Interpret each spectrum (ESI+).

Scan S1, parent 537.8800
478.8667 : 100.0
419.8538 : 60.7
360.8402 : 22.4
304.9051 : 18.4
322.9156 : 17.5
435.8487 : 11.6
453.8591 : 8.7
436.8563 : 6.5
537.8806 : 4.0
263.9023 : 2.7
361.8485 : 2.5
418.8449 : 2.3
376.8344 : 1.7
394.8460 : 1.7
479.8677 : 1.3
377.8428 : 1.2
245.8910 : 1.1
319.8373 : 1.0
Reads as inorganic or metal-containing ion. Retention 664 s.

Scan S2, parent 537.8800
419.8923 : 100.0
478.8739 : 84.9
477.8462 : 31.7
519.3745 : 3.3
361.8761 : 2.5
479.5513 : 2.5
Reads as inorganic or metal-containing ion. Retention 665 s.

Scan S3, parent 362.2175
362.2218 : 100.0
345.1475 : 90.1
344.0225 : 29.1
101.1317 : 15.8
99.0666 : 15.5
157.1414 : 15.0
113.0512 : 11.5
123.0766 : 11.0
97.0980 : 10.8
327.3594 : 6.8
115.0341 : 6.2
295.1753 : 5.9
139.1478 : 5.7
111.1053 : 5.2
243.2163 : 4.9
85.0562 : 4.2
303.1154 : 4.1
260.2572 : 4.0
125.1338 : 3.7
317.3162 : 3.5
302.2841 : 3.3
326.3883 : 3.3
Small ions: 139.1478 C10H19+, 101.1317 C7H17+. Retention 669 s.

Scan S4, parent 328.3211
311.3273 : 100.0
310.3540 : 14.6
The ion is C20H42NO2+. Much of the strong signal is not assigned to this ion. Retention 668 s.

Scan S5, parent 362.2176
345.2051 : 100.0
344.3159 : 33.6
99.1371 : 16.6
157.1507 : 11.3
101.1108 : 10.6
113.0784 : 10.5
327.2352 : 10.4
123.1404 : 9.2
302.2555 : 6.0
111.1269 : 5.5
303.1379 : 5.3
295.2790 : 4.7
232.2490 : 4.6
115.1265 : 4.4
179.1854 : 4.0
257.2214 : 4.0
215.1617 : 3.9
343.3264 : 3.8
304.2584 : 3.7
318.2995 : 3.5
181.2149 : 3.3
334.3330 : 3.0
Ion formula probably C17H32NO7+. This scan alone may not settle the call. Retention 662 s.

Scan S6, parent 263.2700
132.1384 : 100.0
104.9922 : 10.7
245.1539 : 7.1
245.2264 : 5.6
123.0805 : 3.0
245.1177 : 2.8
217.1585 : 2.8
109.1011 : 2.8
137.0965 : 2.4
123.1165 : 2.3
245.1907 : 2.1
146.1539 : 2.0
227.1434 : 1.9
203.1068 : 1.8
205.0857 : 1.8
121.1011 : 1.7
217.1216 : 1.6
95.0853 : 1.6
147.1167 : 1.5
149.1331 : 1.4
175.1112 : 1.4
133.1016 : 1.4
Ion formula probably C14H35N2O2+. Retention 672 s.
Fragment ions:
  132.1384 = C7H18NO+ (loss of C7H17NO)

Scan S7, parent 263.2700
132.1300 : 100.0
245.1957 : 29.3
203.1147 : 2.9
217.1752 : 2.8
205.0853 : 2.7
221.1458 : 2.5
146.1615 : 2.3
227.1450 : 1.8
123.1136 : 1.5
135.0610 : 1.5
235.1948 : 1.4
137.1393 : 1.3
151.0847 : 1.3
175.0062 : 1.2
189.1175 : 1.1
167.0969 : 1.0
Ion formula probably C14H35N2O2+. This scan alone may not settle the call. Much of the strong signal is not assigned to this ion. Retention 672 s.

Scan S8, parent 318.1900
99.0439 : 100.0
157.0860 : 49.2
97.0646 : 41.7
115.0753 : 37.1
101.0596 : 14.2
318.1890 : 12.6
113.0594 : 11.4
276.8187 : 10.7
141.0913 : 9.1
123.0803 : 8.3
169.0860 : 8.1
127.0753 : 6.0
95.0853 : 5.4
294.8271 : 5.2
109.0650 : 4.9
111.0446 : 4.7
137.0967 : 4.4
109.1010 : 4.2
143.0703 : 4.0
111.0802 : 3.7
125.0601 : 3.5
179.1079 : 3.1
Likely formula C15H24O6 ([M+NH4]+, ion C15H28NO6+). Retention 677 s.
Fragment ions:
  95.0853 = C7H11+
  97.0646 = C6H9O+
  99.0439 = C5H7O2+
  101.0596 = C5H9O2+
  109.0650 = C7H9O+
  109.1010 = C8H13+
  111.0446 = C6H7O2+
  113.0594 = C6H9O2+
  115.0753 = C6H11O2+
  123.0803 = C8H11O+ (loss of C7H17NO5)
  127.0753 = C7H11O2+ (loss of C8H17NO4)
  137.0967 = C9H13O+ (loss of C6H15NO5)
  141.0913 = C8H13O2+ (loss of C7H15NO4)
  143.0703 = C7H11O3+ (loss of C8H17NO3)
  157.0860 = C8H13O3+ (loss of C7H15NO3)
  169.0860 = C9H13O3+ (loss of C6H15NO3)
  318.1890 = C15H28NO6+ precursor
Chance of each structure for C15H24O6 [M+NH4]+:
  CC=COC1C(C2COC(C)(C)O2)OC2OC(C)(C)OC21: 0.11
  other: 0.89

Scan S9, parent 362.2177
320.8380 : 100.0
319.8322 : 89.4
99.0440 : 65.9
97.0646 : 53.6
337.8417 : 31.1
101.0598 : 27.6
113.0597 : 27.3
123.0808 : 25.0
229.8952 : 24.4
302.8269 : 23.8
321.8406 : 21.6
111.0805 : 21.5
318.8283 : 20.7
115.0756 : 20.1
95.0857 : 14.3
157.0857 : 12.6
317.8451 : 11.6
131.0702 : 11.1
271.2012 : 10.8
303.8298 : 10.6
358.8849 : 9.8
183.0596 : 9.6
The ion is C17H32NO7+. This scan alone may not settle the call. Retention 689 s.

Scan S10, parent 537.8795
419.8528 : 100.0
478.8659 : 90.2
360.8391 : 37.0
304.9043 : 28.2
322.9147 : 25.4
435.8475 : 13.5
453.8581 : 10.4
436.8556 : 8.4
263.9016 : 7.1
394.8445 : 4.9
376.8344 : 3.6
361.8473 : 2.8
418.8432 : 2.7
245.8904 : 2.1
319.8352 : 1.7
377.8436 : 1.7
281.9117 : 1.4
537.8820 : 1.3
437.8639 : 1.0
Reads as inorganic or metal-containing ion. Retention 675 s.

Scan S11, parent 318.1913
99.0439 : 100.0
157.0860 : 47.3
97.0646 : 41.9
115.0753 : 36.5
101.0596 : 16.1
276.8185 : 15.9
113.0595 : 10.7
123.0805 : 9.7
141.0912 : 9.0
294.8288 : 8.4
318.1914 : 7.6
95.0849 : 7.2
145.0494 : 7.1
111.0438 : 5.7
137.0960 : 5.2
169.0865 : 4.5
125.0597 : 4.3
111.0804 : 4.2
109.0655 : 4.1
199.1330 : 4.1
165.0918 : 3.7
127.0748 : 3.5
Likely formula C15H24O6 ([M+NH4]+, ion C15H28NO6+). Retention 662 s.
Fragment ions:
  95.0849 = C7H11+
  97.0646 = C6H9O+
  99.0439 = C5H7O2+
  101.0596 = C5H9O2+
  109.0655 = C7H9O+
  111.0438 = C6H7O2+
  111.0804 = C7H11O+
  113.0595 = C6H9O2+
  115.0753 = C6H11O2+
  123.0805 = C8H11O+ (loss of C7H17NO5)
  125.0597 = C7H9O2+ (loss of C8H19NO4)
  137.0960 = C9H13O+ (loss of C6H15NO5)
  141.0912 = C8H13O2+ (loss of C7H15NO4)
  145.0494 = C6H9O4+ (loss of C9H19NO2)
  157.0860 = C8H13O3+ (loss of C7H15NO3)
  169.0865 = C9H13O3+ (loss of C6H15NO3)
  199.1330 = C11H19O3+ (loss of C4H9NO3)
  318.1914 = C15H28NO6+ precursor
Chance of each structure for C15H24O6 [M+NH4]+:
  CC=COC1C(C2COC(C)(C)O2)OC2OC(C)(C)OC21: 0.11
  other: 0.89

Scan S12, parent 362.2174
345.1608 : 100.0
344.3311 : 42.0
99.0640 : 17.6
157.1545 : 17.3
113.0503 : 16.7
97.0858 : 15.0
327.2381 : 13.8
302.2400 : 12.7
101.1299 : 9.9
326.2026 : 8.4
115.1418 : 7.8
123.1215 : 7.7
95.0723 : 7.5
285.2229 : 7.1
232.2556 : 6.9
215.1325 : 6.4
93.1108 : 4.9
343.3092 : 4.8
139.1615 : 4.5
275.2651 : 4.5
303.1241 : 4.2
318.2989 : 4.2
The ion is C17H32NO7+. This scan alone may not settle the call. Retention 681 s.

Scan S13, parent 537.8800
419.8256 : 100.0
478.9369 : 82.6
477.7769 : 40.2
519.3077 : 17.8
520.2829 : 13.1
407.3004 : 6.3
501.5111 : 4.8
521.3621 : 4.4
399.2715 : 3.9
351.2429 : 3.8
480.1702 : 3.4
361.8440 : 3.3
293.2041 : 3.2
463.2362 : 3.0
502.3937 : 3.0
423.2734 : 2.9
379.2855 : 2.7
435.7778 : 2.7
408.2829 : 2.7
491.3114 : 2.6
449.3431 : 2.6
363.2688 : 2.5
Reads as inorganic or metal-containing ion. This scan alone may not settle the call. Retention 686 s.

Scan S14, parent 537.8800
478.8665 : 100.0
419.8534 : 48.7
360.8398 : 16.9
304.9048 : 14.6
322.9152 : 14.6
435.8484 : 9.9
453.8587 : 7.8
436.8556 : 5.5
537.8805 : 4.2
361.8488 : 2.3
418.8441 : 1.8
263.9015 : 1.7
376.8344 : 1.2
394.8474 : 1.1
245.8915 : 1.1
Reads as inorganic or metal-containing ion. Retention 685 s.

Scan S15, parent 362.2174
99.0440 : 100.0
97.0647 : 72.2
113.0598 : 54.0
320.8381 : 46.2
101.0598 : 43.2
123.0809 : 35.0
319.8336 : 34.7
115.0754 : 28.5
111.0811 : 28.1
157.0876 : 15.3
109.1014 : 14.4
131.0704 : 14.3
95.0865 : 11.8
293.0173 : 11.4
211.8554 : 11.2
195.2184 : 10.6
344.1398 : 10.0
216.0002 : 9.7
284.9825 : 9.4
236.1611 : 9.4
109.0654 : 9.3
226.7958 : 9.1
Likely formula C17H28O7 ([M+NH4]+, ion C17H32NO7+). This scan alone may not settle the call. Retention 680 s.
Fragment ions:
  95.0865 = C7H11+
  97.0647 = C6H9O+
  99.0440 = C5H7O2+
  101.0598 = C5H9O2+
  109.0654 = C7H9O+
  109.1014 = C8H13+
  111.0811 = C7H11O+
  113.0598 = C6H9O2+
  115.0754 = C6H11O2+
  123.0809 = C8H11O+
  131.0704 = C6H11O3+

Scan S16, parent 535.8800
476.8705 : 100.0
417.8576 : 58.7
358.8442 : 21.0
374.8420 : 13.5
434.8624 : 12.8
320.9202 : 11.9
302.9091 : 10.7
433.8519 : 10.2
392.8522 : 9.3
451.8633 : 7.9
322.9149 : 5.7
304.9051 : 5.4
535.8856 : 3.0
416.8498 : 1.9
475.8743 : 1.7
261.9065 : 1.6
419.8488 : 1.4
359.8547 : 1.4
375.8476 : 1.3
Reads as inorganic or metal-containing ion. Retention 677 s.

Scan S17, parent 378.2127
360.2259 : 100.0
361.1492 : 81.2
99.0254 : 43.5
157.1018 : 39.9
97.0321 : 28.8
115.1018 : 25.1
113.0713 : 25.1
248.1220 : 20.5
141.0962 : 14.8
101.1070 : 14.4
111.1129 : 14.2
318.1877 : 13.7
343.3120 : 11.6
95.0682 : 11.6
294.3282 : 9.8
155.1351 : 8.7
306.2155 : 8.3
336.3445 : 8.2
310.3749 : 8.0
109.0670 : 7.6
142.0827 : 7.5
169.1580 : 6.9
Small ions: 157.1018 C12H13+, 113.0713 C5H9N2O+, 101.1070 C5H13N2+. Retention 679 s.

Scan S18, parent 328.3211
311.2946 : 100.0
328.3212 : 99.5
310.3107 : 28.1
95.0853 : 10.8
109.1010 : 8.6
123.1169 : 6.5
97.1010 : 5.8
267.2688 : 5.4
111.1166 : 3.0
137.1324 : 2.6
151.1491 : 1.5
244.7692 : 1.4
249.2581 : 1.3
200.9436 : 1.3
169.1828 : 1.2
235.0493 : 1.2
[M+H]+ of C20H41NO2; probably NAE 18:0, CCCCCCCCCCCCCCCCCC(=O)NCCO or a near isomer. Retention 667 s.
Fragment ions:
  95.0853 = C7H11+
  97.1010 = C7H13+
  109.1010 = C8H13+
  123.1169 = C9H15+
  267.2688 = C18H35O+ (loss of C2H7NO)
  310.3107 = C20H40NO+ (loss of H2O)
  311.2946 = C20H39O2+ (loss of NH3)
  328.3212 = C20H42NO2+ precursor
Chance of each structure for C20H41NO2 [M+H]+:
  NAE 18:0, CCCCCCCCCCCCCCCCCC(=O)NCCO: 0.70
  other: 0.30

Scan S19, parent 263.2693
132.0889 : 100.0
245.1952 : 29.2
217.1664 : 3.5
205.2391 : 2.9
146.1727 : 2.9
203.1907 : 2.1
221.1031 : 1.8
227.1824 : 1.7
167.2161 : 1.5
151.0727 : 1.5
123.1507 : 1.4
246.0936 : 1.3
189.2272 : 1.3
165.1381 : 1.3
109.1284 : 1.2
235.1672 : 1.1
Ion formula probably C14H35N2O2+. This scan alone may not settle the call. Retention 657 s.

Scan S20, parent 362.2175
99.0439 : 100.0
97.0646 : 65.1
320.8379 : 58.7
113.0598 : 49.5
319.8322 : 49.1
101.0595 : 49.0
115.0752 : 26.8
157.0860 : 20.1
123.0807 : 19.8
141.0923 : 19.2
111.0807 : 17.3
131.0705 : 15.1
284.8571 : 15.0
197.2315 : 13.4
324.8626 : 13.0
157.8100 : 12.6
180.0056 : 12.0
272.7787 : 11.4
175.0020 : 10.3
Likely formula C17H28O7 ([M+NH4]+, ion C17H32NO7+). Retention 669 s.
Fragment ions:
  97.0646 = C6H9O+
  99.0439 = C5H7O2+
  101.0595 = C5H9O2+
  111.0807 = C7H11O+
  113.0598 = C6H9O2+
  115.0752 = C6H11O2+
  123.0807 = C8H11O+
  131.0705 = C6H11O3+
  157.0860 = C8H13O3+

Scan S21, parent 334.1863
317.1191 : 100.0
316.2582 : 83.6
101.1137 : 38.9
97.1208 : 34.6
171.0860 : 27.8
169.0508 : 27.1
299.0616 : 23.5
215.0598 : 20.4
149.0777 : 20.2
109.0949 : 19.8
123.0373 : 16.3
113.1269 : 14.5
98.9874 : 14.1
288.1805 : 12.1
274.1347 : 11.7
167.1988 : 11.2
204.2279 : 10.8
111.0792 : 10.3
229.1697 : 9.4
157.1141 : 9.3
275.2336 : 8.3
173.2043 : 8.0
Ion formula probably C15H28NO7+. This scan alone may not settle the call. Retention 680 s.

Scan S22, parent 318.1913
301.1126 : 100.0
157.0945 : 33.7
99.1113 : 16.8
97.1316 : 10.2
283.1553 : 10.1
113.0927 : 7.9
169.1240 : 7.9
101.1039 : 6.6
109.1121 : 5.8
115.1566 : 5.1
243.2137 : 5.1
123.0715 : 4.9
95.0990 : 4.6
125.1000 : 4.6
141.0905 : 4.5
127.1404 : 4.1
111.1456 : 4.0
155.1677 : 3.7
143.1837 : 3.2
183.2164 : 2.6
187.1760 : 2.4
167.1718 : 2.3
The ion is C15H28NO6+. This scan alone may not settle the call. Much of the strong signal is not assigned to this ion. Retention 663 s.

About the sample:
Sample origin: Homo sapiens
Acquired on: LTQ Velos ETD
Study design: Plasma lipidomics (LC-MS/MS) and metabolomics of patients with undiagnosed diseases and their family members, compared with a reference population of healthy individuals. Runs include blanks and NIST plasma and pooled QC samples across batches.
Material: blood plasma
Method: LC-MS/MS lipidomics, positive mode
Clinical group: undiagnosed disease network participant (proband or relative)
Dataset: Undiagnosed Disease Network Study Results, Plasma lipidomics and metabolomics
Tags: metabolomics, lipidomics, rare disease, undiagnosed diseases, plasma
